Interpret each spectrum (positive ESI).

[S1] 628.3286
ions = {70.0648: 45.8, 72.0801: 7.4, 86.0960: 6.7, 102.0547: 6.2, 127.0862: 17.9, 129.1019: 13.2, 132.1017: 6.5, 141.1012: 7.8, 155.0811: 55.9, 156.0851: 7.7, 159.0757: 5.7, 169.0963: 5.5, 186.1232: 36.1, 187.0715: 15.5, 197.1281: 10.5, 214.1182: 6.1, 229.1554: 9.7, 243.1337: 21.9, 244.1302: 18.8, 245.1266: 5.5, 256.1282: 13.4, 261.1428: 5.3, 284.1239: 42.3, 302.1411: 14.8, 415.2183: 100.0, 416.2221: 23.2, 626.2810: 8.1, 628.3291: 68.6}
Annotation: C27H46N7O10+; most likely C27H45N7O10 as [M+H]+. No structure assigned. Class: Carboxylic acids and derivatives. Elutes at 230 s.

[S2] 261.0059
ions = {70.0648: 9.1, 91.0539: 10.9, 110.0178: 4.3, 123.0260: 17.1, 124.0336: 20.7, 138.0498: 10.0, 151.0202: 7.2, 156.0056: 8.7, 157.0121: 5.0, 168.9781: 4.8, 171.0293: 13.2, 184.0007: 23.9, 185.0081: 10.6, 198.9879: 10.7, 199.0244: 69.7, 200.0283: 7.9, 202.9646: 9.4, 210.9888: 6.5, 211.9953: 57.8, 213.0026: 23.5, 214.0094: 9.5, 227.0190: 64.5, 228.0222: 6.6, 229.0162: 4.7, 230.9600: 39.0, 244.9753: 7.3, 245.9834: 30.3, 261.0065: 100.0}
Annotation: Precursor loses H2S to 227.0190, CH4S to 213.0026. Small ions: 91.0539 C7H7+. Possible markers: 91.0539 (benzyl or tropylium). Elutes at 236 s.

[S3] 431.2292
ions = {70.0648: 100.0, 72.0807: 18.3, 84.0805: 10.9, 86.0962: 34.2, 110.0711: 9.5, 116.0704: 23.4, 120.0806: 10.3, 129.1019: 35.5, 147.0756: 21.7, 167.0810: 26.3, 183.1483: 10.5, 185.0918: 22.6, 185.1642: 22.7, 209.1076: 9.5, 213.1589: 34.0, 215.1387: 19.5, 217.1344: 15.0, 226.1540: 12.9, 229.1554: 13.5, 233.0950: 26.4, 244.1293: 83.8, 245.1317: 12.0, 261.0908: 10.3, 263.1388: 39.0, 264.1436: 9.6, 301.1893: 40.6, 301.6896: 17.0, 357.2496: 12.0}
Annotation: Small ions: 147.0756 C5H11N2O3+, 116.0704 C5H10NO2+, 86.0962 C5H12N+, 72.0807 C4H10N+, 70.0648 C4H8N+. Possible markers: 86.0962 (leucine or isoleucine immonium), 70.0648 (proline immonium). Elutes at 340 s.

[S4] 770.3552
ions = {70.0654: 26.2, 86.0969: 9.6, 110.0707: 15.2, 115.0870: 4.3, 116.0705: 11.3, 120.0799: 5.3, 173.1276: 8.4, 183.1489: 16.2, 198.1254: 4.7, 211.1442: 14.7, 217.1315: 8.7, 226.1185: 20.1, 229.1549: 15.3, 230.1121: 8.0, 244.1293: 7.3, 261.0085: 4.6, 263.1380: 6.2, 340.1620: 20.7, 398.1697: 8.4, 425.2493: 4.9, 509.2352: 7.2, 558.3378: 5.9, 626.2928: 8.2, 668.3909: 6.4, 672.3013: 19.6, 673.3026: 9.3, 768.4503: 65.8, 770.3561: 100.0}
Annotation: Small ions: 120.0799 C8H10N+, 116.0705 C5H10NO2+, 110.0707 C5H8N3+, 86.0969 C5H12N+, 70.0654 C4H8N+. Possible markers: 110.0707 (histidine immonium), 70.0654 (proline immonium). Elutes at 421 s.

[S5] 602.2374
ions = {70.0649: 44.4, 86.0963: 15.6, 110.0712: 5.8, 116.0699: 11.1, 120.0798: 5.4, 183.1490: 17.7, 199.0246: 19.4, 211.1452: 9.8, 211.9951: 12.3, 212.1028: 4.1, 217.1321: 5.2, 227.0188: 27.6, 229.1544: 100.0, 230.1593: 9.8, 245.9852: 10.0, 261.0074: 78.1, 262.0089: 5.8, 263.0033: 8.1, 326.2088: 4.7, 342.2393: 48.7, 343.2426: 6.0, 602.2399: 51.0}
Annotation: Small ions: 120.0798 C8H10N+, 116.0699 C5H10NO2+, 86.0963 C5H12N+, 70.0649 C4H8N+. Possible markers: 86.0963 (leucine or isoleucine immonium), 70.0649 (proline immonium). Elutes at 421 s.

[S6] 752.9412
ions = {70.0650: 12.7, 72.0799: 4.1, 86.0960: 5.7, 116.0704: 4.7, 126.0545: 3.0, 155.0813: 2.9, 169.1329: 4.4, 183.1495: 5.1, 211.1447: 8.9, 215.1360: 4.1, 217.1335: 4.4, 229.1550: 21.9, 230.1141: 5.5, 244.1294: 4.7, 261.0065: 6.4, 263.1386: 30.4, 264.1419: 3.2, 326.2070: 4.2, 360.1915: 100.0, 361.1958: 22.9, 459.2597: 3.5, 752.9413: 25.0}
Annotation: Small ions: 86.0960 C5H12N+, 70.0650 C4H8N+. Elutes at 437 s.

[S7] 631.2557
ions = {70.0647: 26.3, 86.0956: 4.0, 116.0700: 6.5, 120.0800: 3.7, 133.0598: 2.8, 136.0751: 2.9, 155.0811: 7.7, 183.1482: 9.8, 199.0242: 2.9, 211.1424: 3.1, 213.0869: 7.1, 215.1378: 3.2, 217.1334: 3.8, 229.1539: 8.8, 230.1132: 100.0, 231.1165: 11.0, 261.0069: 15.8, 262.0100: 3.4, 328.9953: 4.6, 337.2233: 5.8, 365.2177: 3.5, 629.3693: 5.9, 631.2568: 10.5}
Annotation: Small ions: 116.0700 C5H10NO2+, 70.0647 C4H8N+. Possible markers: 70.0647 (proline immonium). Elutes at 449 s.

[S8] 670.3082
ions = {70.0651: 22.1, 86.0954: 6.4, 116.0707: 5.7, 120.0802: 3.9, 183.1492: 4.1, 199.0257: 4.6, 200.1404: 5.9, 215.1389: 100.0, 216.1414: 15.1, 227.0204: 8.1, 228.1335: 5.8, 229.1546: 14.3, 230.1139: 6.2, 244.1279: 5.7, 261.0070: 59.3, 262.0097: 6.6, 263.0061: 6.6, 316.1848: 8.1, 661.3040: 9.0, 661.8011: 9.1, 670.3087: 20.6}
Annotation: Small ions: 116.0707 C5H10NO2+, 86.0954 C5H12N+, 70.0651 C4H8N+. Possible markers: 70.0651 (proline immonium). Elutes at 461 s.

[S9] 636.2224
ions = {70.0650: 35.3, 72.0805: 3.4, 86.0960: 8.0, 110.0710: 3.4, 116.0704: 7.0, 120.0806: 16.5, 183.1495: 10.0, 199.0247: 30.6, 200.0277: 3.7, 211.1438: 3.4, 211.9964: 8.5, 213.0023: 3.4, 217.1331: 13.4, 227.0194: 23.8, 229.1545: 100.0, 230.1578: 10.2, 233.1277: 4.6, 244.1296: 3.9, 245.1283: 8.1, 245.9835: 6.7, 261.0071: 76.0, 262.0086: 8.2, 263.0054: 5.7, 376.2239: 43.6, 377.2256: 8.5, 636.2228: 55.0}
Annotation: Small ions: 120.0806 C8H10N+, 116.0704 C5H10NO2+, 86.0960 C5H12N+, 70.0650 C4H8N+. Possible markers: 120.0806 (phenylalanine immonium), 70.0650 (proline immonium). Elutes at 466 s.

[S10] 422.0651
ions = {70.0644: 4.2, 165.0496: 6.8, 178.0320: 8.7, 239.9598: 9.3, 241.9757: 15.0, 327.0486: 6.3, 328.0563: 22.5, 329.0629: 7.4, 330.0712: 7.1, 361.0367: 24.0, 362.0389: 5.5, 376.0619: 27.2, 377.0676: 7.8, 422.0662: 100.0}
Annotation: Tentative formulas, best first: C12H21N3NaO8S2+ 0.10. Precursor loses CH2O2 to 376.0619. Small ions: 70.0644 C4H8N+. Possible markers: 70.0644 (proline immonium). Elutes at 486 s.

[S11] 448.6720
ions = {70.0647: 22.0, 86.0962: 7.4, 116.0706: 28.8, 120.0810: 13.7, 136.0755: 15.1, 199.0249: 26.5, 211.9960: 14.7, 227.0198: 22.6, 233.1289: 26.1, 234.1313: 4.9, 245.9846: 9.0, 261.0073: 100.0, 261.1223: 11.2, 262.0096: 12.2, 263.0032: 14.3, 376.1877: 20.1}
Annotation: Small ions: 120.0810 C8H10N+, 116.0706 C5H10NO2+, 86.0962 C5H12N+, 70.0647 C4H8N+. Possible markers: 70.0647 (proline immonium). Elutes at 498 s.

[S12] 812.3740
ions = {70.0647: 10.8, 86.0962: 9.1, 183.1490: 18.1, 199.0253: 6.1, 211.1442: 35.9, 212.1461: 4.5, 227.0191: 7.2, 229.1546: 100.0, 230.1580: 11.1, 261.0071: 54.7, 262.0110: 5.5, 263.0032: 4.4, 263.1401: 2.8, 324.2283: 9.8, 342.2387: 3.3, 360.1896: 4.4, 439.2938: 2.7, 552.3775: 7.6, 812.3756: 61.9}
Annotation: Small ions: 86.0962 C5H12N+, 70.0647 C4H8N+. Elutes at 513 s.

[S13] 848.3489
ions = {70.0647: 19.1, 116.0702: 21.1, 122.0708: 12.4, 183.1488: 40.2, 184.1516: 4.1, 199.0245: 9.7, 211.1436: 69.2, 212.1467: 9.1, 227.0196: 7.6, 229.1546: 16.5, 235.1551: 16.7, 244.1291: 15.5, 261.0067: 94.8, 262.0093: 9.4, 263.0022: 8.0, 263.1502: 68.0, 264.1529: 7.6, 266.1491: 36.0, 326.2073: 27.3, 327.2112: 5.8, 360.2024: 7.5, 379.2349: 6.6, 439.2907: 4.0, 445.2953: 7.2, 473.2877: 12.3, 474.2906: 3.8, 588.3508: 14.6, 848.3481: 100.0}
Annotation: Small ions: 116.0702 C5H10NO2+, 70.0647 C4H8N+. Possible markers: 70.0647 (proline immonium). Elutes at 514 s.

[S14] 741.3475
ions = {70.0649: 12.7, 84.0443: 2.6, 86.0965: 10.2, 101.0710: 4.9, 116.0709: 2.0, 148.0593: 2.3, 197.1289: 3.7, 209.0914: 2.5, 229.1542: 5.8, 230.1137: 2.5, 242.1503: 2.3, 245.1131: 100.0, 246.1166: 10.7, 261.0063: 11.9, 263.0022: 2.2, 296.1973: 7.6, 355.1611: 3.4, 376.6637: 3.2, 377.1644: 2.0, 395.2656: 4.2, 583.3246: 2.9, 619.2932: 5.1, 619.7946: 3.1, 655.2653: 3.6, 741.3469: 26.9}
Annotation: Small ions: 86.0965 C5H12N+, 70.0649 C4H8N+. Elutes at 515 s.

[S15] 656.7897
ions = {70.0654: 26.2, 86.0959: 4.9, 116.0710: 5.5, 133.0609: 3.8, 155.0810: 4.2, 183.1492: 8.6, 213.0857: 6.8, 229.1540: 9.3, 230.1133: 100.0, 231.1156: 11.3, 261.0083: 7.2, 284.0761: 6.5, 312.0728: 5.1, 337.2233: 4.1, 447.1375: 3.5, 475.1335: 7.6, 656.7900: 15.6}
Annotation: Small ions: 116.0710 C5H10NO2+, 70.0654 C4H8N+. Possible markers: 70.0654 (proline immonium). Elutes at 516 s.

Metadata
Organism: Burkholderia
Mass spectrometer: impact
Sample metadata: time: 24 h; extract: solid-phase extraction; treatment: untreated control; strain: Burkholderia cenocepacia J2315; medium: LB
Project: Burkholderia trimethoprim LB
